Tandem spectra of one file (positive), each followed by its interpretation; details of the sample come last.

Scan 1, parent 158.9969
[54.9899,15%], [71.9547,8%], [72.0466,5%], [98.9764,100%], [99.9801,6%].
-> Likely inorganic or metal-containing ion. Estimated probability 0.80. Retention time: 0.1 min.

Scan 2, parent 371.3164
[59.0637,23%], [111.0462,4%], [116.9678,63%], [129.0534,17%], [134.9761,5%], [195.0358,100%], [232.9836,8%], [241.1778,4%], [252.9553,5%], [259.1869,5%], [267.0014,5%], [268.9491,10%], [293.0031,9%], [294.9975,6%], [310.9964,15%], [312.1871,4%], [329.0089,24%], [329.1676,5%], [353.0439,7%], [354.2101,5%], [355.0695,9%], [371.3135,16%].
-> Tentative composition C22H43O4+. The call may need more than this one scan. Some main peaks are unassigned, so the spectrum may be mixed. Retention time: 0.1 min.

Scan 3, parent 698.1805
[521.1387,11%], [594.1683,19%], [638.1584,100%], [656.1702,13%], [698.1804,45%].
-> Neutral losses: C2H2O to 656.1702, C2H4O2 to 638.1584. No confident formula. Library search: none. Retention time: 0.1 min.

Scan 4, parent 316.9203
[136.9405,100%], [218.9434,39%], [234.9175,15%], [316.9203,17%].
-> Likely salt cluster ion: C4H9O8PNaK2+. Estimated probability 0.97. Retention time: 0.4 min.

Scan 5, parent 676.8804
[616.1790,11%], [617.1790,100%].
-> Likely inorganic or metal-containing ion. A better scan would help confirm this. Estimated probability 0.74. Retention time: 0.4 min.

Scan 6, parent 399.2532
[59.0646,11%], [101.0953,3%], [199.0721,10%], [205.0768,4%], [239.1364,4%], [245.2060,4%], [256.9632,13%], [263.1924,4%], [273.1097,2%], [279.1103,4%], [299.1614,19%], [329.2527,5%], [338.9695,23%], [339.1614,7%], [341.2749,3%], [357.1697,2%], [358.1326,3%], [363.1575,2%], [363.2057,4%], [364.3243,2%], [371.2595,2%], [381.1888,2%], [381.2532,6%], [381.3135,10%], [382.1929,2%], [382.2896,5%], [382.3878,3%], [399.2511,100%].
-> Tentative composition C18H40O7P+. The call may need more than this one scan. Retention time: 0.5 min.

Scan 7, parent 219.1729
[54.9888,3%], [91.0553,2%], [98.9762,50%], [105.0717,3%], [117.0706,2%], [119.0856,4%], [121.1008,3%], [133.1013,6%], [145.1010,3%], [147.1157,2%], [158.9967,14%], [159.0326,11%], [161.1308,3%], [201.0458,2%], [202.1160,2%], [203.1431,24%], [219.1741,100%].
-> The ion is C15H23O+. Retention time: 0.6 min.

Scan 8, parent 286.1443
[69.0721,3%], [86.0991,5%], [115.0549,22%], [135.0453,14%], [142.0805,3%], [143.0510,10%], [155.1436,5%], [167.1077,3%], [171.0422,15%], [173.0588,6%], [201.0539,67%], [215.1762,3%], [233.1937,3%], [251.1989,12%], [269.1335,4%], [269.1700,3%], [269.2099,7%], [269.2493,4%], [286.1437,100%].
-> Ranked ion formulas (unconfirmed): C17H20NO3+ (score 0.81, explains 43%). The first would be C17H19NO3 as [M+H]+. If C17H20NO3+: peaks explained: 201.0539 C12H9O3+, 173.0588 C11H9O2+, 167.1077 C10H15O2+, 135.0453 C8H7O2+, 115.0549 C9H7+. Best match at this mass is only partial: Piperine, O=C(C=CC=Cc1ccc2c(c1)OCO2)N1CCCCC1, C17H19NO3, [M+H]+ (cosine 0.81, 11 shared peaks). Retention time: 0.7 min.

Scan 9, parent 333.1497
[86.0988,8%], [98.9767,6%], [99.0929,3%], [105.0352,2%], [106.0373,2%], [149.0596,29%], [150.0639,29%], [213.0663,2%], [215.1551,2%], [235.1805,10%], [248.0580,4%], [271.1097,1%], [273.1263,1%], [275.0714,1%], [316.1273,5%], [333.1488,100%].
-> Fragments with one fitting formula: 99.0929 C5H11N2+. Ranked ion formulas (unconfirmed): C15H21N6OS+ (score 0.09, explains 65%). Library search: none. Retention time: 0.7 min.

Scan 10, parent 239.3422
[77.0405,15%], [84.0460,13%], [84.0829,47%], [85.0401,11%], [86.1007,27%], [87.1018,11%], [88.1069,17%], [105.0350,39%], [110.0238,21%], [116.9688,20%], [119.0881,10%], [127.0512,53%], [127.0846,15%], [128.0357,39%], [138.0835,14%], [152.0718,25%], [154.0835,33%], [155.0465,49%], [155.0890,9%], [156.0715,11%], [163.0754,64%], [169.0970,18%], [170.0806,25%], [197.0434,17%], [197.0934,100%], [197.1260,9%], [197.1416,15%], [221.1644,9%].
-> No confident formula. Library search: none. Retention time: 0.7 min.

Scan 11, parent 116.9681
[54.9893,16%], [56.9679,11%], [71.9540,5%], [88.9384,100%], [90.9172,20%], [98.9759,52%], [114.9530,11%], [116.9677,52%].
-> Likely inorganic or metal-containing ion. Estimated probability 0.80. Retention time: 0.8 min.

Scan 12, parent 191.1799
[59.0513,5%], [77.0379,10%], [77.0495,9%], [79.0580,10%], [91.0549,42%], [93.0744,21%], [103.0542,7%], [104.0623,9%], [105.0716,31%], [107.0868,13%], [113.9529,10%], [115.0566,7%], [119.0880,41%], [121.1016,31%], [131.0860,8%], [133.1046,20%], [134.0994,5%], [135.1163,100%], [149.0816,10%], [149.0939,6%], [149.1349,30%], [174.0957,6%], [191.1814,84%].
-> Neutral losses: C4H8 to 135.1163. Fragments with one fitting formula: 121.1016 C9H13+, 107.0868 C8H11+, 91.0549 C7H7+. Possible markers: 91.0549 (benzyl or tropylium). No confident formula. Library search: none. Retention time: 0.9 min.

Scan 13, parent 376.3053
[59.0722,6%], [83.0884,6%], [89.0607,9%], [93.0719,7%], [95.0868,15%] C7H11+, [97.0650,7%] C6H9O+, [105.0706,8%] C8H9+, [109.0983,6%], [119.0858,13%] C9H11+, [121.1022,27%] C9H13+, [133.0867,18%], [135.1176,97%] C10H15+, [148.8873,7%], [149.1353,11%], [151.0963,100%] C6H15O4+, [153.1289,20%], [182.1892,6%] C12H24N+ (C8H18O5 lost), [191.1790,94%] C14H23+ (C6H19NO5 lost), [209.1913,20%], [232.9813,8%], [256.9630,12%], [275.1148,6%], [293.0044,8%], [293.2387,8%], [335.1840,30%], [341.2679,25%] C20H37O4+ (H2O + NH3 lost), [359.2361,8%], [376.3058,85%] C20H42NO5+ precursor.
-> Tentative composition C20H42NO5+. Estimated probability 0.75. Retention time: 0.9 min.

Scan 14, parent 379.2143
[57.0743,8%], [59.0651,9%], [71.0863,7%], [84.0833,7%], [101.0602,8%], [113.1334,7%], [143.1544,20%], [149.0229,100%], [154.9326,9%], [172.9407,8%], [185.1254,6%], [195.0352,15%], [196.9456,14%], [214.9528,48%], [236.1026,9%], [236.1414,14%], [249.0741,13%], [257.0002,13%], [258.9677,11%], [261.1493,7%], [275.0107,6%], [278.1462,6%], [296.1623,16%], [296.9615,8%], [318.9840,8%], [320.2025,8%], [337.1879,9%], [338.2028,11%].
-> Fragments with one fitting formula: 143.1544 C8H19N2+, 113.1334 C8H17+, 71.0863 C5H11+. No confident formula. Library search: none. Retention time: 0.9 min.

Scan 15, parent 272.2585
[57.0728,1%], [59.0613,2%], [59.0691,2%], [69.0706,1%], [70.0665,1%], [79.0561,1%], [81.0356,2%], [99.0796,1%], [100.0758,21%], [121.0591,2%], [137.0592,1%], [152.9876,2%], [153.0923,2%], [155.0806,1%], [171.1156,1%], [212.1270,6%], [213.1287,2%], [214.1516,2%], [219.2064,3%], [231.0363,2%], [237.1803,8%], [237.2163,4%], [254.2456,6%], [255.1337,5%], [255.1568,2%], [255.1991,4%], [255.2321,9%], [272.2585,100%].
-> The ion is C16H34NO2+. Retention time: 1.0 min.

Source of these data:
Organism or sample type: Homo sapiens
Sample: method: QTOF positive mode; material: white subcutaneous adipose tissue
Study: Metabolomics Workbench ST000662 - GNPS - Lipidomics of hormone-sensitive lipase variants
